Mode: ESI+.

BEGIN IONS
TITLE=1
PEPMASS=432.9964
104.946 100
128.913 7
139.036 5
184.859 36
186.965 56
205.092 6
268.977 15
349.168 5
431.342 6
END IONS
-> Likely inorganic or metal-containing ion. It comes off at 6.2 min.

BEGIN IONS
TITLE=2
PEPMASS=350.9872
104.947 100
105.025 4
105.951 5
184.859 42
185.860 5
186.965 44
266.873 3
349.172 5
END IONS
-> Likely inorganic or metal-containing ion. It comes off at 6.2 min.

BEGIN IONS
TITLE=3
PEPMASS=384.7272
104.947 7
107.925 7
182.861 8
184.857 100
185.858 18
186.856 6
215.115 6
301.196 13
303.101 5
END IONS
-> Likely inorganic or metal-containing ion. It comes off at 6.5 min.

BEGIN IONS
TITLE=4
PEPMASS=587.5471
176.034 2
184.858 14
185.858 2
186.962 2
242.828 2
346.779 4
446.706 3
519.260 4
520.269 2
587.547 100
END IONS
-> Likely inorganic or metal-containing ion. It comes off at 7.0 min.

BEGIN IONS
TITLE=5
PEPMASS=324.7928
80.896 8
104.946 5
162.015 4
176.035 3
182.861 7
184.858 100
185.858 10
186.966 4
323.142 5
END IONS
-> Likely inorganic or metal-containing ion. It comes off at 7.1 min.

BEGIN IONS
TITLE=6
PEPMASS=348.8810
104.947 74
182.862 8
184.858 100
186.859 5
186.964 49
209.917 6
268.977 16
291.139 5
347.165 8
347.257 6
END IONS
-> Likely inorganic or metal-containing ion. It comes off at 7.1 min.

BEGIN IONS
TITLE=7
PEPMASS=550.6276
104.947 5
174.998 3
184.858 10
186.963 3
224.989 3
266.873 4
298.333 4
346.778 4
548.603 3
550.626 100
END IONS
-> Likely inorganic or metal-containing ion. A better scan would help confirm this. It comes off at 7.5 min.

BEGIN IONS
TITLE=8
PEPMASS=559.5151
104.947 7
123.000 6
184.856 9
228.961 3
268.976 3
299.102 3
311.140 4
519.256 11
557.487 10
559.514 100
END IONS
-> Likely inorganic or metal-containing ion. A better scan would help confirm this. It comes off at 7.6 min.

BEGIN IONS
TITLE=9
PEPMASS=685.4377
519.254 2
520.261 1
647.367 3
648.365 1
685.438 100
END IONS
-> Ion formula probably C42H63NaO4P+. Another ion of the same compound would help confirm this. It comes off at 7.8 min.

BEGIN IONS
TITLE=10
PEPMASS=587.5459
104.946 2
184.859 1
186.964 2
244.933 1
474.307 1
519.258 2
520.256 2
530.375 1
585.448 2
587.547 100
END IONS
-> Likely inorganic or metal-containing ion. A better scan would help confirm this. It comes off at 7.8 min.

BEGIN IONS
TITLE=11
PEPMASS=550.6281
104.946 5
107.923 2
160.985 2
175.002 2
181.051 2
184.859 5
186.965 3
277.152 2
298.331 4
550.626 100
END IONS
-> Likely inorganic or metal-containing ion. A better scan would help confirm this. It comes off at 8.0 min.

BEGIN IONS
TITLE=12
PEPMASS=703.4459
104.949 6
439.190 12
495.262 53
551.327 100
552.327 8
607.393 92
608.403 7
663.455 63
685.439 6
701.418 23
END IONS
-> Peaks explained: 685.439 C42H63NaO4P+, 607.393 C38H56O4P+, 495.262 C28H41NaO4P+. Ion formula probably C42H65NaO5P+. It comes off at 8.4 min.

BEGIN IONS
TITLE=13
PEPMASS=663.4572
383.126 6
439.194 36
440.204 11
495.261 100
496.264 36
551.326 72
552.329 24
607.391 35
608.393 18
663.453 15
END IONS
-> Neutral losses: C4H8 to 607.391. The ion is C42H64O4P+. A better scan would help confirm this. Some main peaks are unassigned, so the spectrum may be mixed. It comes off at 8.5 min.

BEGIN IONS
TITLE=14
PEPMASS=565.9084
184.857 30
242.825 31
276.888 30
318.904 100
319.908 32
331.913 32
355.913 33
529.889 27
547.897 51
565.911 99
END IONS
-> Likely inorganic or metal-containing ion. It comes off at 9.3 min.

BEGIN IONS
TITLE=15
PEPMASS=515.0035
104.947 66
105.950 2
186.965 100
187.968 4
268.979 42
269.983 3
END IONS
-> Likely inorganic or metal-containing ion. It comes off at 9.4 min.

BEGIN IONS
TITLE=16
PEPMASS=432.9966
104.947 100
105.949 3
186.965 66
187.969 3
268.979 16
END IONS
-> Likely inorganic or metal-containing ion. It comes off at 9.5 min.

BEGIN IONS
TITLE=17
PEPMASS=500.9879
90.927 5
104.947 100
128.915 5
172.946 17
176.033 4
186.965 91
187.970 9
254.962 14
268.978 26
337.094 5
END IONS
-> Likely inorganic or metal-containing ion. It comes off at 9.5 min.

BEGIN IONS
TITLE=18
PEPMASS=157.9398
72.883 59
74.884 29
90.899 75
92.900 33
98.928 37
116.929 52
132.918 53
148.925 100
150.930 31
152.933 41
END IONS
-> Likely inorganic or metal-containing ion. It comes off at 9.6 min.

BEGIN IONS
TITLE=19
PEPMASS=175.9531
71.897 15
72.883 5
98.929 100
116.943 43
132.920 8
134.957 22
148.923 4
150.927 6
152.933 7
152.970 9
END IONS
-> Likely inorganic or metal-containing ion. It comes off at 9.6 min.

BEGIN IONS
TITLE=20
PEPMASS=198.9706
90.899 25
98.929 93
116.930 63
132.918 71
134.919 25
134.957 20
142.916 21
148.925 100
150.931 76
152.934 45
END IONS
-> Likely inorganic or metal-containing ion. It comes off at 9.6 min.

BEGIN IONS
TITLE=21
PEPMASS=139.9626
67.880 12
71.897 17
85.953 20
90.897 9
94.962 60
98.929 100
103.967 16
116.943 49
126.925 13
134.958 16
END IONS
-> Likely inorganic or metal-containing ion. It comes off at 9.6 min.

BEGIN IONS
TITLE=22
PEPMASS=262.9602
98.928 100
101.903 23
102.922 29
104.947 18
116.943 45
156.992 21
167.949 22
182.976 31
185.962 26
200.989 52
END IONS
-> Likely inorganic or metal-containing ion. It comes off at 9.6 min.

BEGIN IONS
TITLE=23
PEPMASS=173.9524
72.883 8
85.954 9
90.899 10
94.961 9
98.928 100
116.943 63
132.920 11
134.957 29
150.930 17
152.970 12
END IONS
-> Likely inorganic or metal-containing ion. It comes off at 9.7 min.

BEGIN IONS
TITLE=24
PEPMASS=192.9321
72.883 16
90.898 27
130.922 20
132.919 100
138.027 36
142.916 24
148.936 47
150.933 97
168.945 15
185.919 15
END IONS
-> Likely inorganic or metal-containing ion. It comes off at 9.7 min.

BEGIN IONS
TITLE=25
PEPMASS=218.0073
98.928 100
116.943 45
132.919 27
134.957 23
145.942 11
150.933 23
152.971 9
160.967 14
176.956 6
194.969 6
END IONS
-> Likely inorganic or metal-containing ion. It comes off at 9.7 min.

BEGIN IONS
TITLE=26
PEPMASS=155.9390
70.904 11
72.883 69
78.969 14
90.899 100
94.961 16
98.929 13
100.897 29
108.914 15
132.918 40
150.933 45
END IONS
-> Likely inorganic or metal-containing ion. It comes off at 9.7 min.

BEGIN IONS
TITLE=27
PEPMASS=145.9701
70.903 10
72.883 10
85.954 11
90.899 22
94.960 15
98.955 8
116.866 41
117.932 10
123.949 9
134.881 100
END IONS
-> Likely inorganic or metal-containing ion. It comes off at 9.8 min.

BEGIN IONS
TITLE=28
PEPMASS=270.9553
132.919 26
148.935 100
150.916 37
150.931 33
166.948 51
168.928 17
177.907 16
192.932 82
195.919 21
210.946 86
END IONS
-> Likely inorganic or metal-containing ion. It comes off at 9.8 min.

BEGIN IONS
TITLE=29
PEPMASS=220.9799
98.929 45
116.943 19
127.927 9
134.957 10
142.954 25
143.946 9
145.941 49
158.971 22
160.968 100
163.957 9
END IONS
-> Likely inorganic or metal-containing ion. It comes off at 9.9 min.

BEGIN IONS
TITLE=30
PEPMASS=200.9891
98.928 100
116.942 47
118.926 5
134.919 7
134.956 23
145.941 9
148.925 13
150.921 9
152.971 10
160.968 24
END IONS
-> Likely inorganic or metal-containing ion. It comes off at 9.9 min.

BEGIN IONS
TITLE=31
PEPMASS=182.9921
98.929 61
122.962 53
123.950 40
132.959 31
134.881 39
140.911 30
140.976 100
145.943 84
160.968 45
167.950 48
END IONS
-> Likely inorganic or metal-containing ion. It comes off at 10.0 min.

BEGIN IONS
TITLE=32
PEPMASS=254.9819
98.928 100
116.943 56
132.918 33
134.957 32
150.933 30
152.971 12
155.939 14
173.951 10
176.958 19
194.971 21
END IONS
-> Likely inorganic or metal-containing ion. It comes off at 10.0 min.

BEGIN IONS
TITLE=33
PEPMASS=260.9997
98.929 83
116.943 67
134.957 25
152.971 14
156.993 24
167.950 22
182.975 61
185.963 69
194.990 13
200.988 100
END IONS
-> Likely inorganic or metal-containing ion. It comes off at 10.0 min.

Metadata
MS platform: impact HD
Time: 48 h
Treatment: coffee extract
Run type: medium control
Extract: 50% methanol-water
Setting: anaerobic
Medium: diluted BHI
Title: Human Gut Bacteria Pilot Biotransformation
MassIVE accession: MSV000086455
